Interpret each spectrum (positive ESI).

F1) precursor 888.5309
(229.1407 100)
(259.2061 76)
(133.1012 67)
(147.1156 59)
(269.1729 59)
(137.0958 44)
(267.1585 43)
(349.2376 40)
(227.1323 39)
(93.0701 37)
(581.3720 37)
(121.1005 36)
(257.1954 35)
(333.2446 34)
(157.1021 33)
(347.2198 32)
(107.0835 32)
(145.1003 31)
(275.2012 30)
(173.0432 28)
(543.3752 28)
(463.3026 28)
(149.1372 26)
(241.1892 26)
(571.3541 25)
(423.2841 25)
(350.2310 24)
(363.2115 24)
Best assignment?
By mass alone: 147.1156 C11H15+, 145.1003 C11H13+, 137.0958 C9H13O+, 93.0701 C7H9+. Elutes at 6.4 min.

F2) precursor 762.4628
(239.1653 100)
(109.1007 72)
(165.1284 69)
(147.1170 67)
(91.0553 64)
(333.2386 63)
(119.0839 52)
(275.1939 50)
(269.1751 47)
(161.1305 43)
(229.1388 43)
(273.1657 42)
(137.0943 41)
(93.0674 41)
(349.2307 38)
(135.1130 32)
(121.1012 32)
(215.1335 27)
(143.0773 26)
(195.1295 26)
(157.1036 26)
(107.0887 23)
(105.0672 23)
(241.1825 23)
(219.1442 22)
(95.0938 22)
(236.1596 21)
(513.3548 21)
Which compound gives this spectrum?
By mass alone: 109.1007 C8H13+. Elutes at 6.4 min.

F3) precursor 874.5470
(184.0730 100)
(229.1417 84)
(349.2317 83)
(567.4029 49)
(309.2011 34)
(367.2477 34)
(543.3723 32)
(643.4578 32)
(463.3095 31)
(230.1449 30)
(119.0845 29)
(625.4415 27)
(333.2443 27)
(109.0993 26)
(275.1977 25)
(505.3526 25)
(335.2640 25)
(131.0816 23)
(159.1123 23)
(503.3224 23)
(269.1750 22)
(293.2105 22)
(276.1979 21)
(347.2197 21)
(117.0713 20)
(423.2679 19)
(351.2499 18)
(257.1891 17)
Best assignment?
By mass alone: 159.1123 C7H15N2O2+, 119.0845 C9H11+. Elutes at 6.4 min.

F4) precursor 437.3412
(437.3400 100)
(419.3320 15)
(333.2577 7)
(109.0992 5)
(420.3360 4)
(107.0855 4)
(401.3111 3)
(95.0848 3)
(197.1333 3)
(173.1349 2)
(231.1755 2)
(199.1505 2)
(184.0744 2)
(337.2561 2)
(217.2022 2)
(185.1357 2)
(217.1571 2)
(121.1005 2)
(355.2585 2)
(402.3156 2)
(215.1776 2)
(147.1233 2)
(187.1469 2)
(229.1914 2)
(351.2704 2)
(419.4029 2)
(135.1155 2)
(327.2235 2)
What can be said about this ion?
Ion formula C30H45O2+; adduct and structure open. Another ion of the same compound would help confirm this. Elutes at 6.5 min.

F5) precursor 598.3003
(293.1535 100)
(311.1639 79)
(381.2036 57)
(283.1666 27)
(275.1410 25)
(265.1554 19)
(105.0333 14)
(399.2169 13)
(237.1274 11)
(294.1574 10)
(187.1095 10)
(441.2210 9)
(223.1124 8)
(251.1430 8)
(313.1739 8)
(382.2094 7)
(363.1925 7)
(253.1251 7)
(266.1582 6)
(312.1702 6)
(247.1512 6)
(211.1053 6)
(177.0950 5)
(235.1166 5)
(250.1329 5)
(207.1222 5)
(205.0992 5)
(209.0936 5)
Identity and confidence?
Tentative composition C33H44NO9+. Elutes at 6.5 min.
Fragment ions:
  105.0333: C7H5O+
  205.0992: C16H13+
  207.1222: C9H19O5+
  235.1166: C10H19O6+
  275.1410: C20H19O+
  283.1666: C19H23O2+
  311.1639: C20H23O3+
  363.1925: C24H27O3+
  381.2036: C24H29O4+
  399.2169: C27H29NO2+•

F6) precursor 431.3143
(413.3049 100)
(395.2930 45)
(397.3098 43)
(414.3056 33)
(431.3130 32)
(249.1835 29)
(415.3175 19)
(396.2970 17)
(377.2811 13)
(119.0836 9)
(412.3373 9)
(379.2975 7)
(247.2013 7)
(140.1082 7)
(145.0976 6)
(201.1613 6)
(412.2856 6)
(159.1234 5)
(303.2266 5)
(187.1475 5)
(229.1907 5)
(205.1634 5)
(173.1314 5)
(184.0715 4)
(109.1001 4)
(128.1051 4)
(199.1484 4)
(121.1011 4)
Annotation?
Tentative composition C27H43O4+. A better scan would help confirm this. Elutes at 6.5 min.

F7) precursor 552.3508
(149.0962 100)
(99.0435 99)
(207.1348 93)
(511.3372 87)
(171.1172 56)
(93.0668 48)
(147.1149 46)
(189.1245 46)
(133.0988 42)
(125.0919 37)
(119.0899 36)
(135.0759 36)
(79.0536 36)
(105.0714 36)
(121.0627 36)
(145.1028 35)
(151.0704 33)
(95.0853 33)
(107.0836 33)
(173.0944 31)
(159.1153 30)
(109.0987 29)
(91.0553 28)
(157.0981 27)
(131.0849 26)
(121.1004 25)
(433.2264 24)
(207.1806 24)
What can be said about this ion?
By mass alone: 159.1153 C12H15+, 131.0849 C10H11+, 99.0435 C5H7O2+, 95.0853 C7H11+, 79.0536 C6H7+. Elutes at 6.5 min.

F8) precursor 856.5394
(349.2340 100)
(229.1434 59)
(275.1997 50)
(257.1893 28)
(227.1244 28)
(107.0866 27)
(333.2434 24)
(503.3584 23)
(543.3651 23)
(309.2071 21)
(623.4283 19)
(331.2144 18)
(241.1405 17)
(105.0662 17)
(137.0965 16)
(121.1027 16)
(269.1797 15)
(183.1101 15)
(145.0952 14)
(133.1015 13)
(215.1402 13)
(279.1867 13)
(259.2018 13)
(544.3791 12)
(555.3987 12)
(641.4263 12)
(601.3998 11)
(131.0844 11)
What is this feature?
By mass alone: 131.0844 C10H11+. Elutes at 6.6 min.

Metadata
Organism or sample type: Euphorbia amygdaloides
Instrument: Maxis II q-TOF
Preparation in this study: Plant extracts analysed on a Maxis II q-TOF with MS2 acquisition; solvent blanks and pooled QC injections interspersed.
Data set: Various plant parts
Keywords: Euphorbia, LC-MS
MassIVE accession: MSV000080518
